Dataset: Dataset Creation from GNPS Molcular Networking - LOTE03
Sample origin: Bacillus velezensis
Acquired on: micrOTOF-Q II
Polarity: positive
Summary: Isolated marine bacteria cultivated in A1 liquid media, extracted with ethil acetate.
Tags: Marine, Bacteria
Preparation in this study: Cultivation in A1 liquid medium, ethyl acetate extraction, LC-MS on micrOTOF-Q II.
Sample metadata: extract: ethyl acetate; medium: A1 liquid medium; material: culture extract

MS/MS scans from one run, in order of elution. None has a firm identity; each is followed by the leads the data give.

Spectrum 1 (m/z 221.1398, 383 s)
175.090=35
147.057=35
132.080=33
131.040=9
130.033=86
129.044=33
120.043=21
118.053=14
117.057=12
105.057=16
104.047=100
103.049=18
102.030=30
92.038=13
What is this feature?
Unknown.

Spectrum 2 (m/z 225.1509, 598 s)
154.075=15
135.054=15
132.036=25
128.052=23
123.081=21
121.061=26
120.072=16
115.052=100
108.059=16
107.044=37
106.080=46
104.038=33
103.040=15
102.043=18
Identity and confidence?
No confident match or formula.

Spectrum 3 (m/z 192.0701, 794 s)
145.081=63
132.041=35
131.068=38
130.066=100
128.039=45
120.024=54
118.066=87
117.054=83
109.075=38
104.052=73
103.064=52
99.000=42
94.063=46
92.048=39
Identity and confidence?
Low-mass fragments fit 117.054 C5H9O3+.

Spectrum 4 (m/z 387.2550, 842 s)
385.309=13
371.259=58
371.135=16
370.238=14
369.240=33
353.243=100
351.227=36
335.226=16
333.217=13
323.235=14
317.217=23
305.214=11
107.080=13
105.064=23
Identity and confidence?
Best ion formula, uncertain: C24H35O4+. Some main peaks are unassigned, so the spectrum may be mixed.

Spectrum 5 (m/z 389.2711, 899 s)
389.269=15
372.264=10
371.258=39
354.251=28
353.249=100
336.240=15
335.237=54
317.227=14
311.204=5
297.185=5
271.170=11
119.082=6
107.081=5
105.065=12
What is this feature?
C24H37O4+; most likely C24H36O4 as [M+H]+. No structure assigned. Confidence 0.80.
Fragment ions: 389.269: precursor; 371.258: C24H35O3+ loss of H2O; 353.249: C24H33O2+ loss of 2 H2O; 335.237: C24H31O+ loss of 3 H2O; 317.227: C24H29+ loss of H8O4; 271.170: C18H23O2+ loss of C6H14O2

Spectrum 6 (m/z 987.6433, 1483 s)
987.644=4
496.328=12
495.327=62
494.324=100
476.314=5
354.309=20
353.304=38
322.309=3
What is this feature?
Best ion formula, uncertain: C48H97N2O14P2+. Confidence 0.83.
Fragment ions: 987.644: precursor; 353.304: C22H41O3+

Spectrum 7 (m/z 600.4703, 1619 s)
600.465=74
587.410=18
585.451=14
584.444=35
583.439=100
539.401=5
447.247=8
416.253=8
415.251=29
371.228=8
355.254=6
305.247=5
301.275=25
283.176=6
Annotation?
[M+NH4]+ of C30H62O10; a weak lead is Polidocanol, CCCCCCCCCCCCOCCOCCOCCOCCOCCOCCOCCOCCOCCO or something close to it. This scan alone may not settle the call. Confidence 0.52.
Ranked candidates for C30H62O10 [M+NH4]+: Polidocanol, CCCCCCCCCCCCOCCOCCOCCOCCOCCOCCOCCOCCOCCO, p=0.52; something else, p=0.48
Fragment ions: 600.465: precursor; 583.439: C30H63O10+ loss of NH3; 415.251: C18H39O10+ loss of C12H27N; 371.228: C16H35O9+; 305.247: C20H33O2+; 301.275: C18H37O3+; 283.176: C12H27O7+

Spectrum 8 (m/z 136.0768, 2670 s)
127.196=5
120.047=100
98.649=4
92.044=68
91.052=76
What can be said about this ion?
Best ion formula, uncertain: C8H10NO+. This scan alone may not settle the call. Some main peaks are unassigned, so the spectrum may be mixed.
